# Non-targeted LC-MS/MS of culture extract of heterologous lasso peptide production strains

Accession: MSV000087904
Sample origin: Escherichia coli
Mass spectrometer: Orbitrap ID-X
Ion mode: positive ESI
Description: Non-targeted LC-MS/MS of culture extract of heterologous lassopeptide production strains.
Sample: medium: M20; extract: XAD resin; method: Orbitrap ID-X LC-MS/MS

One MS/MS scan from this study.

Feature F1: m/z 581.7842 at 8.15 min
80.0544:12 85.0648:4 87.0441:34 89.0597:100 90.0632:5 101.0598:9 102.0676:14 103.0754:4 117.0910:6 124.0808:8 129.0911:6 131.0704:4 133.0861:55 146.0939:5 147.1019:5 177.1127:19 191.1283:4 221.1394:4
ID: Low-mass fragments fit 147.1019 C7H15O3+, 129.0911 C7H13O2+, 117.0910 C6H13O2+, 101.0598 C5H9O2+, 89.0597 C4H9O2+, 87.0441 C4H7O2+. Often a marker: 89.0597 (polyethylene glycol unit); isomers are possible.
